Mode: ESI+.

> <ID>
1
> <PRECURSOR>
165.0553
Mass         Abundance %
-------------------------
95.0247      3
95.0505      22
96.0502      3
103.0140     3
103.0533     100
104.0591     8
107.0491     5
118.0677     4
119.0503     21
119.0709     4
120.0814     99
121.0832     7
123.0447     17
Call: Losses from the precursor: C2H2O to 123.0447, CH2O2 to 119.0503. Small ions: 95.0505 C6H7O+. Formula: undetermined. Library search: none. Observed at 23 s.

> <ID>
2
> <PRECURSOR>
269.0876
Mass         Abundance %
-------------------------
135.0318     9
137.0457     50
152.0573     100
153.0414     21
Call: [M+H]+ of C10H12N4O5, probably Inosine, O=c1nc[nH]c2c1ncn2C1OC(CO)C(O)C1O. Class: Purine nucleosides. Confidence 0.78. Observed at 26 s.
Peaks: 153.0414 C5H5N4O2+ | 137.0457 C5H5N4O+
Possible structures for C10H12N4O5 [M+H]+ (probability): Inosine, O=c1nc[nH]c2c1ncn2C1OC(CO)C(O)C1O 0.78 | Allopurinol riboside, OCC1OC(n2ncc3c(O)ncnc32)C(O)C1O 0.04 | other 0.18

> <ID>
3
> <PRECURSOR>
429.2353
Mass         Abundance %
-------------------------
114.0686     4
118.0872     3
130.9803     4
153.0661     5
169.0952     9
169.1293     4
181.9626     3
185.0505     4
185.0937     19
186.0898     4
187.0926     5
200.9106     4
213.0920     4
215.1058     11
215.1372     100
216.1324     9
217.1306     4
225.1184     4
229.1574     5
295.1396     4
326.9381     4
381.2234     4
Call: C19H33N4O7+; most likely C19H32N4O7 as [M+H]+. No structure assigned. A better scan would help confirm this. Confidence 0.93. Observed at 120 s.
Peaks: 229.1574 C16H21O+ | 216.1324 C9H18N3O3+ | 215.1372 C10H19N2O3+ | 215.1058 C14H15O2+ | 213.0920 C14H13O2+ | 169.0952 C8H13N2O2+ | 153.0661 C7H9N2O2+
Possible structures for C19H32N4O7 [M+H]+ (probability): CC(C)C(N)C(=O)NC(CC(=O)O)C(=O)N1CCCC1C(=O)NC(C(=O)O)C(C)C (in silico) 0.15 | other 0.85

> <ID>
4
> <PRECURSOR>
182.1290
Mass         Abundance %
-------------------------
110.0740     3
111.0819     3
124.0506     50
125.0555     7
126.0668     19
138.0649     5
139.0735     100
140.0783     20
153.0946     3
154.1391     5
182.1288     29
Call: Losses from the precursor: C4H8 to 126.0668. Tentative formulas, best first: C9H16N3O+ (53% of fragment height). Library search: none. Observed at 168 s.

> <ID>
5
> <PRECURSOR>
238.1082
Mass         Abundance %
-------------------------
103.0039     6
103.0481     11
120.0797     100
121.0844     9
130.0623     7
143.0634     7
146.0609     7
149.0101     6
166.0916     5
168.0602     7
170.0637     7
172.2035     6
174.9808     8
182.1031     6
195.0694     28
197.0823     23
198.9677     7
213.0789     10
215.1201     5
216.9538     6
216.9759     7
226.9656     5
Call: Best ion formula, uncertain: C12H16NO4+. Confidence 0.54. Observed at 186 s.
Peaks: 197.0823 C10H13O4+ loss of C2H3N | 146.0609 C9H8NO+ loss of C3H8O3 | 120.0797 C8H10N+ | 103.0039 C3H3O4+
Possible structures for C12H15NO4 [M+H]+ (probability): 3-hydroxypropionyl phenylalanine, O=C(CCO)NC(Cc1ccccc1)C(=O)O 0.22 | other 0.78

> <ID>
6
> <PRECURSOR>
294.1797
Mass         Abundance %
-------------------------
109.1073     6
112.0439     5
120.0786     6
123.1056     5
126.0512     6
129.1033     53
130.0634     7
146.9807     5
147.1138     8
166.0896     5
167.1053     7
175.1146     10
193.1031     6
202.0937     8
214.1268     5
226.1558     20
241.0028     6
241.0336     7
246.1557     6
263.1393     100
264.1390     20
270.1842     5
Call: Losses from the precursor: CH5N to 263.1393. Tentative formulas, best first: C15H24N3O3+ (52% of fragment height). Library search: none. Observed at 204 s.

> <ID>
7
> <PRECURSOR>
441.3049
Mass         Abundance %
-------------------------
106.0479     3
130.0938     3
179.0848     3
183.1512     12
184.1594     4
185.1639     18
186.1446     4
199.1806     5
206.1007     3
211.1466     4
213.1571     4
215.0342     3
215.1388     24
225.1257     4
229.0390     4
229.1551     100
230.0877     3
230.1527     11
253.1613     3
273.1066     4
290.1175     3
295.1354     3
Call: C22H41N4O5+; most likely C22H40N4O5 as [M+H]+. No structure assigned. Confidence 0.76. Observed at 212 s.
Peaks: 230.1527 C15H20NO+ | 229.1551 C11H21N2O3+ | 215.1388 C10H19N2O3+ | 211.1466 C16H19+ | 199.1806 C11H23N2O+ | 185.1639 C10H21N2O+
Possible structures for C22H40N4O5 [M+H]+ (probability): CCC(C)C(N)C(=O)NC(C(=O)N1CCCC1C(=O)NC(C(=O)O)C(C)CC)C(C)C (in silico) 0.06 | CCC(C)C(NC(=O)C1CCCN1C(=O)C(CC(C)C)NC(=O)C(N)C(C)C)C(=O)O (in silico) 0.04 | other 0.90

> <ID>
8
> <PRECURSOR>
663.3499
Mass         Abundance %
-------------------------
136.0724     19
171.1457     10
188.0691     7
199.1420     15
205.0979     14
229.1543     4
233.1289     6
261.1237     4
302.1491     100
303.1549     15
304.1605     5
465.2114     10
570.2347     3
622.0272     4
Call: [M+H]+ of C35H46N6O7; probably Tynorphin, CC(C)C(N)C(=O)NC(C(=O)NC(Cc1ccc(O)cc1)C(=O)N1CCCC1C(=O)NC(Cc1c[nH]c2ccccc12)C(=O)O)C(C)C or a near isomer. Class: Polypeptides. Confidence 0.73. Observed at 227 s.
Peaks: 302.1491 C16H20N3O3+ | 261.1237 C14H17N2O3+ | 233.1289 C13H17N2O2+ | 229.1543 C11H21N2O3+ | 205.0979 C11H13N2O2+ | 136.0724 C3H10N3O3+
Possible structures for C35H46N6O7 [M+H]+ (probability): Tynorphin, CC(C)C(N)C(=O)NC(C(=O)NC(Cc1ccc(O)cc1)C(=O)N1CCCC1C(=O)NC(Cc1c[nH]c2ccccc12)C(=O)O)C(C)C 0.73 | other 0.27

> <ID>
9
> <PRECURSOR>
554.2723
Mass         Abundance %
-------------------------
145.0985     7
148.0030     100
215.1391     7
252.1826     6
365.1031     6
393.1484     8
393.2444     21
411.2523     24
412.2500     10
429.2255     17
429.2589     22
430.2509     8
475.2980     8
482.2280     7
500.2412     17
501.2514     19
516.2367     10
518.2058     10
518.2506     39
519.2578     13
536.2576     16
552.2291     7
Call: C26H45NNaO8S+; most likely C26H45NO8S as [M+Na]+. No structure assigned. Class: Steroids and steroid derivatives. Confidence 0.88. Observed at 234 s.
Peaks: 475.2980 C26H44NaO6+ loss of HNO2S | 429.2589 C24H38NaO5+ | 393.1484 C18H26NaO8+ | 365.1031 C16H22NaO6S+ | 252.1826 C11H26NO5+ | 215.1391 C13H20NaO+
Possible structures for C26H45NO8S [M+Na]+ (probability): CC(CCC(=O)NCCS(=O)(=O)O)C1CCC2C3C(O)C(O)C4CC(O)CCC4(C)C3CC(O)C12C (in silico) 0.07 | CC(CCC(=O)NCCS(=O)(=O)O)C1CCC2C3C(O)CC4C(O)C(O)CCC4(C)C3CC(O)C12C 0.05 | CC(CCC(=O)NCCS(=O)(=O)O)C1C(O)CC2C3C(O)CC4CC(O)CCC4(C)C3CC(O)C21C (in silico) 0.04 | other 0.84

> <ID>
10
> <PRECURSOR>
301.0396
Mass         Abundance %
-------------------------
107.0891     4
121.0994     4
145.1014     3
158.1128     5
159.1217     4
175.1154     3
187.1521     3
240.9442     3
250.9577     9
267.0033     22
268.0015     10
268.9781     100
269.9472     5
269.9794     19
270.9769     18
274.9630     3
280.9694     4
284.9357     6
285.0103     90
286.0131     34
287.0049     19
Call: Likely siloxane background ion. Confidence 0.95. Observed at 237 s.

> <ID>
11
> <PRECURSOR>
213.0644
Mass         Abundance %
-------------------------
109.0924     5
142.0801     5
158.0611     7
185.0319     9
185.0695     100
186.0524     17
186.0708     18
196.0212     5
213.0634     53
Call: Losses from the precursor: HCN to 186.0524, CO to 185.0695. Tentative formulas, best first: C12H9N2O2+ (41% of fragment height). If right, neutral C12H8N2O2, [M+H]+. If C12H9N2O2+: peaks explained: 185.0695 C11H9N2O+, 158.0611 C10H8NO+. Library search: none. Observed at 237 s.

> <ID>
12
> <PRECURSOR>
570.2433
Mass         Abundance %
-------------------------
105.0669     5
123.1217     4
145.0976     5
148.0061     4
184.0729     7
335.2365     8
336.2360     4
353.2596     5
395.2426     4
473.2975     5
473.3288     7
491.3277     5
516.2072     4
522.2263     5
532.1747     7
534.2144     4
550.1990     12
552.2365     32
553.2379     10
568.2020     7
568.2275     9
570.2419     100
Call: Losses from the precursor: H2O to 552.2365. Tentative formulas, best first: C29H36N3O9+ (62% of fragment height). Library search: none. Observed at 237 s.

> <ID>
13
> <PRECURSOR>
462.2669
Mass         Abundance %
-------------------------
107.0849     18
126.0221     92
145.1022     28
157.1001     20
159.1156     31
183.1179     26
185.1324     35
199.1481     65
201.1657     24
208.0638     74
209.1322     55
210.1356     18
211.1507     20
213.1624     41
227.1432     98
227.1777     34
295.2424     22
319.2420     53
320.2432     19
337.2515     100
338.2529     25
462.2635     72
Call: Best ion formula, uncertain: C26H40NO4S+. Confidence 0.64. Observed at 244 s.
Peaks: 462.2635 precursor | 337.2515 C24H33O+ | 227.1777 C17H23+ | 227.1432 C16H19O+ | 213.1624 C16H21+ | 211.1507 C13H23S+ | 209.1322 C16H17+ | 208.0638 C7H14NO4S+ | 201.1657 C12H25S+ | 199.1481 C15H19+ | 185.1324 C14H17+ | 159.1156 C12H15+ | 157.1001 C12H13+ | 145.1022 C11H13+ | 126.0221 C2H8NO3S+ | 107.0849 C8H11+

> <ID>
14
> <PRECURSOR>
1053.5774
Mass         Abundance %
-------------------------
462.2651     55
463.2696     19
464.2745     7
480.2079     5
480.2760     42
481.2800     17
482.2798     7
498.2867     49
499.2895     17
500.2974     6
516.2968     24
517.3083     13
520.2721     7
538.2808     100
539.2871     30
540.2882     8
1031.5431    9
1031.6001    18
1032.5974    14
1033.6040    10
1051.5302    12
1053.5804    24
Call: Ion formula C52H90N2NaO14S2+; adduct and structure open. Class: Steroids and steroid derivatives. Confidence 1.00. Observed at 257 s.

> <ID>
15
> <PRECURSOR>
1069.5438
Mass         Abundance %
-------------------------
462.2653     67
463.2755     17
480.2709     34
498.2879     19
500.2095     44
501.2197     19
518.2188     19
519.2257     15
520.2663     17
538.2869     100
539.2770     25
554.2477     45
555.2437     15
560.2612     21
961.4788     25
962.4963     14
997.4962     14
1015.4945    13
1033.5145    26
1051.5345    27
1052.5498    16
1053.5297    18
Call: Losses from the precursor: H2O to 1051.5345. Formula: undetermined. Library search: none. Observed at 259 s.

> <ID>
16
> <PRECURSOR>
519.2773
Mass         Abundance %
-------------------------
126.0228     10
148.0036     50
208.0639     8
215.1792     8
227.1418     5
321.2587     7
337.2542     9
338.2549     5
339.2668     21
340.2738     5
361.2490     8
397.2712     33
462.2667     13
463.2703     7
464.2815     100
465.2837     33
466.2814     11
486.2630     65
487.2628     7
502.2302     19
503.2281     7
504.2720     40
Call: Best ion formula, uncertain: C27H44NaO6S+. This ion alone may not settle the call. Some main peaks are unassigned, so the spectrum may be mixed. Observed at 285 s.

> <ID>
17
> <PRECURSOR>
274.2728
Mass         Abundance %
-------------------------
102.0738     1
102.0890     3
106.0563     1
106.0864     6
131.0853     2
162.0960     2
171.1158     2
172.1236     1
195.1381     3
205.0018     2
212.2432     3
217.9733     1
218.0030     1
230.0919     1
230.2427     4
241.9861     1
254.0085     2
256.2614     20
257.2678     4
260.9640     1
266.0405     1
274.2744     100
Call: Losses from the precursor: H2O to 256.2614. Small ions: 106.0864 C4H12NO2+. Tentative formulas, best first: C16H36NO2+ (26% of fragment height). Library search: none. Observed at 287 s.

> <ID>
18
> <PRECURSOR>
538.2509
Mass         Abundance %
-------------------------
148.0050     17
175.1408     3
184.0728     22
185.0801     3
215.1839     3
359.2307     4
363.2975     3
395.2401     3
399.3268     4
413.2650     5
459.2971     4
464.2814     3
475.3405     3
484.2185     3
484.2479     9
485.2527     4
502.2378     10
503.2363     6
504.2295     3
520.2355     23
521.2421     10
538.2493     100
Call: Losses from the precursor: 3 H2O to 484.2185. Formula: undetermined. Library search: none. Observed at 290 s.

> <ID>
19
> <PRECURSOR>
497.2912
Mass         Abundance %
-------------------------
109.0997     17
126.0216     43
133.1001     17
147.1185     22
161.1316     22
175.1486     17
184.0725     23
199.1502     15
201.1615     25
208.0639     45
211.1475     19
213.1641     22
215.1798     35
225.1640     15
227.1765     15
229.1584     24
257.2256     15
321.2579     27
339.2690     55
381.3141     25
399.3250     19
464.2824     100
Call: Best ion formula, uncertain: C27H45O6S+. Class: Steroids and steroid derivatives. A better scan would help confirm this. Confidence 0.87. Observed at 294 s.
Peaks: 399.3250 C27H43O2+ loss of H2O4S | 381.3141 C24H45OS+ | 257.2256 C19H29+ | 229.1584 C16H21O+ | 225.1640 C17H21+ | 215.1798 C16H23+ | 213.1641 C16H21+ | 211.1475 C16H19+ | 201.1615 C15H21+ | 199.1502 C12H23S+ | 175.1486 C13H19+ | 161.1316 C12H17+ | 147.1185 C8H19S+ | 133.1001 C10H13+ | 109.0997 C8H13+

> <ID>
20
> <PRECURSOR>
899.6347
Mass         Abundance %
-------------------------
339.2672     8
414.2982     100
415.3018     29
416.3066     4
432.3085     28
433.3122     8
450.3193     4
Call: Ion formula C52H87N2O10+; adduct and structure open. A better scan would help confirm this. Confidence 0.98. Observed at 301 s.
Peaks: 432.3085 C26H42NO4+ | 414.2982 C26H40NO3+
Possible structures for C26H43NO5 [2M+H]+ (probability): Glycoursodeoxycholic acid, CC(CCC(=O)NCC(=O)O)C1CCC2C3C(O)CC4CC(O)CCC4(C)C3CCC12C 0.30 | glycodeoxycholic acid, CC(CCC(=O)NCC(=O)O)C1CCC2C3CCC4CC(O)CCC4(C)C3CC(O)C12C 0.05 | Glycohyodeoxycholic acid, CC(CCC(=O)NCC(=O)O)C1CCC2C3CC(O)C4CC(O)CCC4(C)C3CCC12C 0.05 | other 0.60

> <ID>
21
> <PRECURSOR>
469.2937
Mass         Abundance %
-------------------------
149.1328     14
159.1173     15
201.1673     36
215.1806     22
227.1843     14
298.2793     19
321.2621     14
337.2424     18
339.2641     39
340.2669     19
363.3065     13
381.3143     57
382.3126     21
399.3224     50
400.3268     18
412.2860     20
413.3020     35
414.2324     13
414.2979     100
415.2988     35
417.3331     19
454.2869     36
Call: Small ions: 159.1173 C12H15+, 149.1328 C11H17+. Formula: undetermined. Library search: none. Observed at 304 s.

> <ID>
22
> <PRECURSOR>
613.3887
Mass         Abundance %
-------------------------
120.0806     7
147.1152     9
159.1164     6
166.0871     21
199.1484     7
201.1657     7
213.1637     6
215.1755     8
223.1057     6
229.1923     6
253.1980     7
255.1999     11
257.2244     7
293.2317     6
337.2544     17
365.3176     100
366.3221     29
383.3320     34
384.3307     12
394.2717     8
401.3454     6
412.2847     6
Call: C33H57O10+; most likely C33H56O10 as [M+H]+. No structure assigned. Some main peaks are unassigned, so the spectrum may be mixed. Observed at 304 s.

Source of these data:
Source given for the study: animalia
Mass spectrometer: maXis
Preparation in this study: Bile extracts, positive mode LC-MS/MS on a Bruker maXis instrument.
Method: positive mode LC-MS/MS, maXis
Material: bile
Dataset: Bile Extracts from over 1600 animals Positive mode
